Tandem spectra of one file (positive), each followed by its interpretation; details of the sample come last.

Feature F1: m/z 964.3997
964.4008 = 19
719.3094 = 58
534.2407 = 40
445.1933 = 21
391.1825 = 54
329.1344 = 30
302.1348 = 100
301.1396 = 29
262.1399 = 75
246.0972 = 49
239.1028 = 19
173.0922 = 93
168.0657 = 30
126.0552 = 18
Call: Small ions: 173.0922 C7H13N2O3+, 168.0657 C8H10NO3+, 126.0552 C6H8NO2+. No confident formula. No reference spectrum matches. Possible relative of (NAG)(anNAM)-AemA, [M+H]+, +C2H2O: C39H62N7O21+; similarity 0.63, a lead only. Retention 1.9 min.

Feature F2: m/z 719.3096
719.3095 = 13 (C29H47N6O15+ precursor)
534.2415 = 24
391.1827 = 41
329.1345 = 17 (C14H21N2O7+)
302.1346 = 77 (C12H20N3O6+)
301.1397 = 35 (C13H21N2O6+)
284.1248 = 11 (C12H18N3O5+)
262.1398 = 79 (C10H20N3O5+)
239.1026 = 24 (C11H15N2O4+)
186.0763 = 13 (C8H12NO4+)
173.0922 = 100 (C7H13N2O3+)
168.0660 = 11 (C8H10NO3+)
138.0550 = 20 (C7H8NO2+)
128.0708 = 12 (C6H10NO2+)
Call: Ion C29H47N6O15+, likely [M+H]+ of C29H46N6O15; structure open. (p = 0.82). Retention 1.9 min.
Possible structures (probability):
  CC(=O)NC1C(O)OC(CO)C(O)C1OC(C)C(=O)NC(C)C(=O)NC(CCC(=O)NC(CCCC(N)C(=O)O)C(=O)NC(C)C(=O)O)C(=O)O as [M+H-H2O]+, p=6%
  CC(=O)NC1C2OCC(O2)C(O)C1OC(C)C(=O)NC(C)C(=O)NC(CCC(=O)NC(CCCC(N)C(=O)O)C(=O)NC(C)C(=O)O)C(=O)O as [M+H]+ (in silico), p=6%
  CC(=O)NC1C2OCC(O2)C(O)C1OC(C)C(=O)NC(C)C(=O)NC(CCC(=O)O)C(=O)NC(CCCC(N)C(=O)O)C(=O)NC(C)C(=O)O as [M+H]+, p=3%
  something else, p=85%

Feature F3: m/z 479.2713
276.1082 = 5 (C11H18NO7+)
244.1293 = 27 (C10H18N3O4+)
236.1493 = 84 (C10H22NO5+)
204.0867 = 100 (C8H14NO5+)
186.0763 = 62 (C8H12NO4+)
183.0857 = 5 (C6H15O6+)
182.0820 = 8 (C9H12NO3+)
168.0656 = 66 (C8H10NO3+)
144.0657 = 23 (C6H10NO3+)
138.0550 = 97 (C7H8NO2+)
126.0551 = 20 (C6H8NO2+)
118.0866 = 10 (C5H12NO2+)
98.0606 = 5 (C5H8NO+)
72.0817 = 4 (C4H10N+)
Call: Best ion formula, uncertain: C20H39N4O9+. (p = 0.84). Retention 1.9 min.

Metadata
Source given for the study: Viridiplantae
Instrument: Orbitrap Fusion
Setting: botanical garden, adult live plants
Study: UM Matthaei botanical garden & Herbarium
Tags: Plant peptides
Repository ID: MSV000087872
